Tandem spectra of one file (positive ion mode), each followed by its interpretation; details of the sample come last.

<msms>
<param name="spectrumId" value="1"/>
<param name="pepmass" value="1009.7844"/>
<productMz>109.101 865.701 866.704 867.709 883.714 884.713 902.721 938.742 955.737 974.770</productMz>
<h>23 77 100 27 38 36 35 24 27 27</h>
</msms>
Unknown. RT 1282 s.

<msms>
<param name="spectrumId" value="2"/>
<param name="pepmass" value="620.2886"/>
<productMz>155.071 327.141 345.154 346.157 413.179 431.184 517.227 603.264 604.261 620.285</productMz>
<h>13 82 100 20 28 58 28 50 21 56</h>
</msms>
Fragments: 603.264 C28H43O14+, 431.184 C20H31O10+, 345.154 C16H25O8+, 327.141 C16H23O7+. Ion formula probably C28H46NO14+. RT 1285 s.

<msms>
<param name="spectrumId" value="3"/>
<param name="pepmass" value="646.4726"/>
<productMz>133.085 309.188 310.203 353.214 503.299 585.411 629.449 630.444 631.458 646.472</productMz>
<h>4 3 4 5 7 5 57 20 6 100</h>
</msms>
Formula candidates: C35H68NO7S+, score 0.14; C37H64N3O6+, score 0.12. RT 1290 s.

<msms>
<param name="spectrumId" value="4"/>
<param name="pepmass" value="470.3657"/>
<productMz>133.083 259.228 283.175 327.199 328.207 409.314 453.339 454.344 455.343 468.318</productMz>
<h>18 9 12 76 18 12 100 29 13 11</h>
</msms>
Mass differences fit NH3 to 453.339. RT 1301 s.

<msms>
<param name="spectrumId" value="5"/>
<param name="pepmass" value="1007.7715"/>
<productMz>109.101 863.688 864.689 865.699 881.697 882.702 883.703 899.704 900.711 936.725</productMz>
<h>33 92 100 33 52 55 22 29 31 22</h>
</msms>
No confident match or formula. RT 1306 s.

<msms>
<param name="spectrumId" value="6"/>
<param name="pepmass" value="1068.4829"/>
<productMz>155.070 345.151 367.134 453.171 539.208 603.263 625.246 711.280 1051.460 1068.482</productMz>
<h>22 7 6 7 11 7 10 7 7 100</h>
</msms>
Ion formula probably C48H78NO25+. Another ion of the same compound would help confirm this. RT 1307 s.

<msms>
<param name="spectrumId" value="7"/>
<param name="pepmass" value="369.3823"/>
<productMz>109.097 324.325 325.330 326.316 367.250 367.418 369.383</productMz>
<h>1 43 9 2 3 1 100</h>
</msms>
Mass differences fit C2H7N to 324.325. Likely formula C23H48N2O ([M+H]+, ion C23H49N2O+). RT 1315 s.
Candidates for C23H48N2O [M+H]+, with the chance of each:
Stearamidopropyl dimethylamine, CCCCCCCCCCCCCCCCCC(=O)NCCCN(C)C 46%
N-[3-(dimethylamino)propyl]-16-methylheptadecanamide, CC(C)CCCCCCCCCCCCCCC(=O)NCCCN(C)C 3%
other 51%

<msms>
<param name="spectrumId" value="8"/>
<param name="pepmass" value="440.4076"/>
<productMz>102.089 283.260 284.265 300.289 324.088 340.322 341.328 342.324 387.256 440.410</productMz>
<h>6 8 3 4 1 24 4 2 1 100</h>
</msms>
Formula candidates: C27H54NO3+, score 0.65. The first would be C27H53NO3 as [M+H]+. If C27H54NO3+: assigned ions: 340.322 C21H42NO2+, 300.289 C18H38NO2+, 283.260 C18H35O2+, 102.089 C5H12NO+. RT 1315 s.

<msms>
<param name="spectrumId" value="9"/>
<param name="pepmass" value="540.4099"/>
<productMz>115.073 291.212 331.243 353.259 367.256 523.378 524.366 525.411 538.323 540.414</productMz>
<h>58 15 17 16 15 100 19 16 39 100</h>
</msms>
Mass differences fit NH3 to 523.378. RT 1345 s.

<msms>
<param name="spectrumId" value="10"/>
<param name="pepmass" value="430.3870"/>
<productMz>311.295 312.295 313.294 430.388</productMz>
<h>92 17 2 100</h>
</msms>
Tentatively bis(2-hydroxyethyl)-methyl-(2-octadecanoyloxyethyl)azanium, CCCCCCCCCCCCCCCCCC(=O)OCC[N+](C)(CCO)CCO or a related isomer (C25H52NO4, [M]+). RT 1370 s.
Candidates, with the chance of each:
bis(2-hydroxyethyl)-methyl-(2-octadecanoyloxyethyl)azanium, CCCCCCCCCCCCCCCCCC(=O)OCC[N+](C)(CCO)CCO as [M]+ 62%
2-(2-prop-2-enoxyethoxy)ethyl octadecanoate, C=CCOCCOCCOC(=O)CCCCCCCCCCCCCCCCC as [M+NH4]+ 4%
2-[2-[2-(methylamino)ethoxy]ethoxy]ethyl octadecanoate, CCCCCCCCCCCCCCCCCC(=O)OCCOCCOCCNC as [M+H]+ 3%
other 31%

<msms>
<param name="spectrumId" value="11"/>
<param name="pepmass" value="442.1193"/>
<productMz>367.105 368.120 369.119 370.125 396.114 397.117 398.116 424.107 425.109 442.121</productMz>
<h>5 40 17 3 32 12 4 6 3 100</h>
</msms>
Mass differences fit H2O to 424.107, CH2O2 to 396.114, C2H2O3 to 368.120. RT 1371 s.

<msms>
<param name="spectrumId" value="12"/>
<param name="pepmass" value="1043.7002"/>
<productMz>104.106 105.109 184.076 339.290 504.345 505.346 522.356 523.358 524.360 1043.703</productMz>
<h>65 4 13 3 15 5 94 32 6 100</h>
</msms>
Fragments: 184.076 C12H10NO+, 104.106 C5H14NO+. The ion is C52H105N2O14P2+. RT 1381 s.

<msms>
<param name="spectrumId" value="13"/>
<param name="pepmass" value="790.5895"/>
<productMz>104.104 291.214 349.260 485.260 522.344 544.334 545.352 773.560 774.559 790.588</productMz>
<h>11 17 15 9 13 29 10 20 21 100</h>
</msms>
Mass differences fit NH3 to 773.560. RT 1387 s.

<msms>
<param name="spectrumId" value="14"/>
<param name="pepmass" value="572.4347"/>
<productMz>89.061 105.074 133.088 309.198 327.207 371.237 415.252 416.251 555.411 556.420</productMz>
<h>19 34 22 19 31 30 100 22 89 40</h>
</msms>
The ion is C28H62NO10+. This scan alone may not settle the call. RT 1398 s.

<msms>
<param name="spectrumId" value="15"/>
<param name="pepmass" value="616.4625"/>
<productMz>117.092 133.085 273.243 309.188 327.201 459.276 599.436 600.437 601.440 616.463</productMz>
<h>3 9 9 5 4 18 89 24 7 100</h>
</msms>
Mass differences fit NH3 to 599.436. Main product ions: 599.436 C30H63O11+, 459.276 C20H43O11+, 273.243 C16H33O3+. Tentatively CCCCCCCCCCOCCOCCOCCOCCOCCOCCOCCOCCOCCOCCO or a related isomer (C30H62O11, [M+NH4]+). RT 1399 s.
Candidates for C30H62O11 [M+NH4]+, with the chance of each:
CCCCCCCCCCOCCOCCOCCOCCOCCOCCOCCOCCOCCOCCO 52%
other 48%

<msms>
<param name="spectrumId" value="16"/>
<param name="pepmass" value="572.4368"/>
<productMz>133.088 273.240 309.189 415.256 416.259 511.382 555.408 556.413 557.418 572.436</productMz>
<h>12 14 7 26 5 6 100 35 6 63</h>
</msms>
Mass differences fit NH3 to 555.408. Likely formula C28H58O10 ([M+NH4]+, ion C28H62NO10+). Class: Organooxygen compounds. RT 1405 s.
Candidates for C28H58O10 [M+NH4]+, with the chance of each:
CCCCCCCCCCOCCOCCOCCOCCOCCOCCOCCOCCOCCO 49%
CC(C)CCCCCCCOCCOCCOCCOCCOCCOCCOCCOCCOCCO 4%
other 47%

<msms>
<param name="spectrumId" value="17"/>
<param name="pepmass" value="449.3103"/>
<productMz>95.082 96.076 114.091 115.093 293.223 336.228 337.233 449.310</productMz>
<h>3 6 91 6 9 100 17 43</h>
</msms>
Tentatively CC1(C)CC(NC(=O)N2CCCCCC2=O)CC(C)(CNC(=O)N2CCCCCC2=O)C1 or a related isomer (C24H40N4O4, [M+H]+). Class: Azepanes. RT 1417 s.
Candidates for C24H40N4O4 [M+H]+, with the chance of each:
CC1(C)CC(NC(=O)N2CCCCCC2=O)CC(C)(CNC(=O)N2CCCCCC2=O)C1 30%
other 70%

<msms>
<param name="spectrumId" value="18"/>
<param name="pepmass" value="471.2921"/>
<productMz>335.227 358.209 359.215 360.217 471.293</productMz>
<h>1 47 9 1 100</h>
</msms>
Likely formula C24H40N4O4 ([M+Na]+, ion C24H40N4NaO4+). Another ion of the same compound would help confirm this. RT 1418 s.

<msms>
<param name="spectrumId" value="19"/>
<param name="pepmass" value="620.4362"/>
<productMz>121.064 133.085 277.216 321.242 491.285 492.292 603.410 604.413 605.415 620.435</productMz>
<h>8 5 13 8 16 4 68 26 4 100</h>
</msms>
Mass differences fit NH3 to 603.410. Fragment formulas: 603.410 C32H59O10+, 491.285 C24H43O10+, 321.242 C20H33O3+, 277.216 C18H29O2+, 133.085 C6H13O3+, 121.064 C8H9O+. Tentatively Igepal CA, CC(C)(C)CC(C)(C)c1ccc(OCCOCCOCCOCCOCCOCCOCCOCCOCCO)cc1 (C32H58O10, [M+NH4]+). RT 1423 s.
Candidates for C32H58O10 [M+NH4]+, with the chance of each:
Igepal CA, CC(C)(C)CC(C)(C)c1ccc(OCCOCCOCCOCCOCCOCCOCCOCCOCCO)cc1 52%
other 48%

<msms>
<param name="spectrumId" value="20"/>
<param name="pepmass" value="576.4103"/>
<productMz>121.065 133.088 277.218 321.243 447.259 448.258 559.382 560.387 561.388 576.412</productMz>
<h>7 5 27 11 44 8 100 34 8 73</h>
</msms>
Mass differences fit NH3 to 559.382. Fragment formulas: 559.382 C30H55O9+, 447.259 C22H39O9+. Tentatively Anapoe-X-114, CC(C)(C)CC(C)(C)c1ccc(OCCOCCOCCOCCOCCOCCOCCOCCO)cc1 (C30H54O9, [M+NH4]+). Class: Benzene and substituted derivatives. RT 1426 s.
Candidates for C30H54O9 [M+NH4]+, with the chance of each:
Anapoe-X-114, CC(C)(C)CC(C)(C)c1ccc(OCCOCCOCCOCCOCCOCCOCCOCCO)cc1 63%
other 37%

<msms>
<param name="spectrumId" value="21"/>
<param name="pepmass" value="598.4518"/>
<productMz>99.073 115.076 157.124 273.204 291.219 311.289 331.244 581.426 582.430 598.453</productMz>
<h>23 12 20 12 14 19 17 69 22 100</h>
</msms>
Mass differences fit NH3 to 581.426. Ion formula probably C30H64NO10+. Another ion of the same compound would help confirm this. RT 1436 s.

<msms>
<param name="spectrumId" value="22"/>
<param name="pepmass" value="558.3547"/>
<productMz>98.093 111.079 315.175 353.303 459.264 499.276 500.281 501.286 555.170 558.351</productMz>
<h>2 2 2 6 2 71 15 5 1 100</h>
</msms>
Mass differences fit C3H9N to 499.276. Tentatively the lipid LPC 19:1 (C27H54NO7P, [M+Na]+). Another ion of the same compound would help confirm this. RT 1443 s.

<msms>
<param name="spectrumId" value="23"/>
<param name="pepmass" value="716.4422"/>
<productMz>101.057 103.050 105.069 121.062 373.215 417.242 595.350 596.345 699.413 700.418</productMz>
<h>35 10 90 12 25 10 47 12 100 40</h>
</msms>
Mass differences fit NH3 to 699.413. Formula candidates: C46H58N3O4+, score 0.13; C39H62N3O9+, score 0.10. RT 1449 s.

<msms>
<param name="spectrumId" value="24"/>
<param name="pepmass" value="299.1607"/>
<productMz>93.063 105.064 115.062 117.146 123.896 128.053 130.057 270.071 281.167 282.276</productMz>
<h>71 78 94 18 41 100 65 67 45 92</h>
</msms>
The ion is C12H28O6P+. May be an in-source fragment. Much of the strong signal is not assigned to this ion. RT 1455 s.

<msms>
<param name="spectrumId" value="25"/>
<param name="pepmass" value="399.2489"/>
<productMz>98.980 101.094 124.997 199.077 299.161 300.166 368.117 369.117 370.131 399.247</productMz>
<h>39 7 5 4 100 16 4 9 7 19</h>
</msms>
Fragments: 299.161 C12H28O6P+, 101.094 C6H13O+. [M+H]+ of C18H39O7P; probably Tri(butoxyethyl)phosphate, CCCCOCCOP(=O)(OCCOCCCC)OCCOCCCC or a near isomer. Class: Organic phosphoric acids and derivatives. RT 1456 s.
Candidates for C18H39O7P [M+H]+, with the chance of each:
Tri(butoxyethyl)phosphate, CCCCOCCOP(=O)(OCCOCCCC)OCCOCCCC 54%
tris[1-(2-methylpropoxy)ethyl] phosphate, CC(C)COC(C)OP(=O)(OC(C)OCC(C)C)OC(C)OCC(C)C 12%
other 34%

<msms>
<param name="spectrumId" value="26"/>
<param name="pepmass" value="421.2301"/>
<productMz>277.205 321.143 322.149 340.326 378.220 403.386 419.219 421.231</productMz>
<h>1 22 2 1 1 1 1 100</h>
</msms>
Tentatively Tri(butoxyethyl)phosphate, CCCCOCCOP(=O)(OCCOCCCC)OCCOCCCC (C18H39O7P, [M+Na]+). RT 1456 s.
Candidates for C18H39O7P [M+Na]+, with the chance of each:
Tri(butoxyethyl)phosphate, CCCCOCCOP(=O)(OCCOCCCC)OCCOCCCC 66%
other 34%

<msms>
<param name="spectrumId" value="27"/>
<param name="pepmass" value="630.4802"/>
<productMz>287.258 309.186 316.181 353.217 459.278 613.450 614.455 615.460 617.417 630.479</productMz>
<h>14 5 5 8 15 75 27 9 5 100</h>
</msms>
Mass differences fit NH3 to 613.450. Peaks explained: 613.450 C31H65O11+, 459.278 C20H43O11+. Likely formula C31H64O11 ([M+NH4]+, ion C31H68NO11+). RT 1504 s.
Candidates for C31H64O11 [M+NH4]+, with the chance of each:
CCCCCCCCCCCOCCOCCOCCOCCOCCOCCOCCOCCOCCOCCO 51%
other 49%

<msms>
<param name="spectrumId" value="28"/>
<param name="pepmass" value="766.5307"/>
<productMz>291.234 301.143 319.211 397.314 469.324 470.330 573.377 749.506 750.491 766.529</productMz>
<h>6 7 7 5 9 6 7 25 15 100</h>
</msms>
Mass differences fit NH3 to 749.506. Ion formula probably C39H76NO13+. This scan alone may not settle the call. RT 1506 s.

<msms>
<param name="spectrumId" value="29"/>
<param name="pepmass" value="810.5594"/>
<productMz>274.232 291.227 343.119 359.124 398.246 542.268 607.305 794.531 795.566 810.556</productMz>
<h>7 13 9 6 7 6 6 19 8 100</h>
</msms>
Ion formula probably C41H80NO14+. This scan alone may not settle the call. RT 1507 s.

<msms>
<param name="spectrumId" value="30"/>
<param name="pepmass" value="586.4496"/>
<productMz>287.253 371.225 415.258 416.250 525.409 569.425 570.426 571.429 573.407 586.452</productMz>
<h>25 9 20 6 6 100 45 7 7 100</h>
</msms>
Likely formula C29H60O10 ([M+NH4]+, ion C29H64NO10+). Class: Organooxygen compounds. This scan alone may not settle the call. RT 1511 s.
Candidates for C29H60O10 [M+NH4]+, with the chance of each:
CCCCCCCCCCCOCCOCCOCCOCCOCCOCCOCCOCCOCCO 35%
other 65%

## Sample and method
Organism: Bacteria (unidentified marine isolate)
Mass spectrometer: micrOTOF-Q II
Material: bacterial culture extract
Extract: ethyl acetate
Insecticidal activity class: C
Method: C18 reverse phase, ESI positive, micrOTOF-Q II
Medium: A1 liquid medium
Project: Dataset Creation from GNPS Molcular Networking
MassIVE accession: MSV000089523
